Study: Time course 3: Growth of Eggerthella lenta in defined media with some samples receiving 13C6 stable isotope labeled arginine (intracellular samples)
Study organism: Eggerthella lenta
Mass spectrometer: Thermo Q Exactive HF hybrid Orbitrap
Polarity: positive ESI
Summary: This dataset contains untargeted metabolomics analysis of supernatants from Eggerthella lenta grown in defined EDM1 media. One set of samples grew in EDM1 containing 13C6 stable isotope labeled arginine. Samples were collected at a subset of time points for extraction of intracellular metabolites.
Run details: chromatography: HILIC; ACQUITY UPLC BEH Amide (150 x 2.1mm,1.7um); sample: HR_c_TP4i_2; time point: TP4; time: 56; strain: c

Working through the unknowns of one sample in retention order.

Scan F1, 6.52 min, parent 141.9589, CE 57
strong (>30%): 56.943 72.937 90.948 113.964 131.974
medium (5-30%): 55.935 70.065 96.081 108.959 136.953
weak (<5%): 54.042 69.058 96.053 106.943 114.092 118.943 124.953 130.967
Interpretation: Likely inorganic or metal-containing ion.

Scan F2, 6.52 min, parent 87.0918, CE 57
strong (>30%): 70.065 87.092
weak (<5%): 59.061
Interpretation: [M+H]+ of C4H10N2; best candidate, uncertain: Piperazine, C1CNCCN1.
Peak formulas, by exact mass: 59.061 = C2H7N2+ (C2H4 lost) | 70.065 = C4H8N+ (NH3 lost) | 87.092 = precursor
Ranked candidates for C4H10N2 [M+H]+: Piperazine, C1CNCCN1: 0.69 | pyrrolidin-3-amine, NC1CCNC1: 0.04 | not listed: 0.27

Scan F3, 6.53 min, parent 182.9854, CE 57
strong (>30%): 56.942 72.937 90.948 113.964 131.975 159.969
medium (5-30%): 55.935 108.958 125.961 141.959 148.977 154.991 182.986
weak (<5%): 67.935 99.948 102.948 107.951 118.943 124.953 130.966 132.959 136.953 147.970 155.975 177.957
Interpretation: Likely inorganic or metal-containing ion.

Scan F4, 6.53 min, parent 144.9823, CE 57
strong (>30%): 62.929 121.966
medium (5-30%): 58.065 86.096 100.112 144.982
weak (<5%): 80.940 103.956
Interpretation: Likely inorganic or metal-containing ion.

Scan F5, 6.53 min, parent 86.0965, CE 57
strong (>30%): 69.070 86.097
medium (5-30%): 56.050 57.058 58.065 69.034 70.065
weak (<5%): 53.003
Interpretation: Likely formula C5H11N ([M+H]+, ion C5H12N+).
Peak formulas, by exact mass: 56.050 = C3H6N+ (C2H6 lost) | 58.065 = C3H8N+ (C2H4 lost) | 69.070 = C5H9+ (NH3 lost) | 70.065 = C4H8N+ (CH4 lost) | 86.097 = precursor
Ranked candidates for C5H11N [M+H]+: pentan-2-imine, CCCC(C)=N: 0.07 | Piperidine, C1CCNCC1: 0.07 | not listed: 0.86

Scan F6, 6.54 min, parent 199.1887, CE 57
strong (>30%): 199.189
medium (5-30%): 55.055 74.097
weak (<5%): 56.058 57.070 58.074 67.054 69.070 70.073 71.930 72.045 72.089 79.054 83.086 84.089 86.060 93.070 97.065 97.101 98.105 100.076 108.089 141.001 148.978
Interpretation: Small ions: 74.097 C4H12N+.

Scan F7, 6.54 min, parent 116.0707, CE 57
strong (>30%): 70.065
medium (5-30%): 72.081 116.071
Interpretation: Likely formula C5H9NO2 ([M+H]+, ion C5H10NO2+). Likely class: Carboxylic acids and derivatives.
Peak formulas, by exact mass: 70.065 = C4H8N+ (CH2O2 lost) | 72.081 = C4H10N+ (CO2 lost) | 116.071 = precursor
Ranked candidates for C5H9NO2 [M+H]+: Proline, O=C(O)C1CCCN1: 0.32 | not listed: 0.68

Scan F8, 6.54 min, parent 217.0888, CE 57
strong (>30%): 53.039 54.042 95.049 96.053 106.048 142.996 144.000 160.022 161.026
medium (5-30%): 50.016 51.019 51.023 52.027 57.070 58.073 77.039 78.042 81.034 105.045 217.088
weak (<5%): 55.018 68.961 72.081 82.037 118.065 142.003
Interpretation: Probably not a sample metabolite as such: magnesium adduct ion, MgC4H16N3O4Na+.

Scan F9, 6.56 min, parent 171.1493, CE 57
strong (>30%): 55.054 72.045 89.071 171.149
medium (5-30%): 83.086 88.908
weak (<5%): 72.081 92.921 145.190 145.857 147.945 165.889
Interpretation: [M+H]+ of C9H18N2O; best candidate, uncertain: 3-Cyclohexyl-1,1-dimethylurea, CN(C)C(=O)NC1CCCCC1.
Peak formulas, by exact mass: 55.054 = C4H7+ (C5H12N2O lost) | 72.045 = C3H6NO+ (C6H13N lost) | 83.086 = C6H11+ (C3H8N2O lost) | 89.071 = C3H9N2O+ (C6H10 lost) | 171.149 = precursor
Ranked candidates for C9H18N2O [M+H]+: 3-Cyclohexyl-1,1-dimethylurea, CN(C)C(=O)NC1CCCCC1: 0.59 | not listed: 0.41

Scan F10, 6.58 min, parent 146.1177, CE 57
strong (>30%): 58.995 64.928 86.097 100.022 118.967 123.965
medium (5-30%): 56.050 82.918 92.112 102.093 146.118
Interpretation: The ion is C7H16NO2+. Much of the strong signal is not assigned to this ion. The spectrum may be mixed.

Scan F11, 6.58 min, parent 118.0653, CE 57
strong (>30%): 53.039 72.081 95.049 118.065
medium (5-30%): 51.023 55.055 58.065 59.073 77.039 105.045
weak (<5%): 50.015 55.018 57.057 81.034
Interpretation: The ion is C8H8N+.

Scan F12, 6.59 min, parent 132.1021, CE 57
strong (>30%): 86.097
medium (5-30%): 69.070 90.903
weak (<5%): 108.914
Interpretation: Likely formula C6H13NO2 ([M+H]+, ion C6H14NO2+). Likely class: Carboxylic acids and derivatives.
Peak formulas, by exact mass: 69.070 = C5H9+ (CH5NO2 lost) | 86.097 = C5H12N+ (CH2O2 lost)
Ranked candidates for C6H13NO2 [M+H]+: Norleucine, CCCCC(N)C(=O)O: 0.30 | Leucine, CC(C)CC(N)C(=O)O: 0.10 | not listed: 0.60

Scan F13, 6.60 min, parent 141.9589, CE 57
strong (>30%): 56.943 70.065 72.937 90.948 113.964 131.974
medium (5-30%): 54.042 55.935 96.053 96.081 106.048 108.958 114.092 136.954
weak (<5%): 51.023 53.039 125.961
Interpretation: Likely inorganic or metal-containing ion.

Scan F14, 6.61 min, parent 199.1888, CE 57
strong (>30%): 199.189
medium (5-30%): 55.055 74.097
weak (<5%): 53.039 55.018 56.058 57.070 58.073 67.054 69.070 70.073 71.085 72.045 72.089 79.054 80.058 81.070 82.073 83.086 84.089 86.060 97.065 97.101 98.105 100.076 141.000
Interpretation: Small ions: 74.097 C4H12N+.

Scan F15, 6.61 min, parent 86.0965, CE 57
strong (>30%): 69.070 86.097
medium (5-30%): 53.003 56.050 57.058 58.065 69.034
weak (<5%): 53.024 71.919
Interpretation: Likely formula C5H11N ([M+H]+, ion C5H12N+).
Peak formulas, by exact mass: 56.050 = C3H6N+ (C2H6 lost) | 58.065 = C3H8N+ (C2H4 lost) | 69.070 = C5H9+ (NH3 lost) | 86.097 = precursor
Ranked candidates for C5H11N [M+H]+: pentan-2-imine, CCCC(C)=N: 0.07 | Piperidine, C1CCNCC1: 0.07 | not listed: 0.86
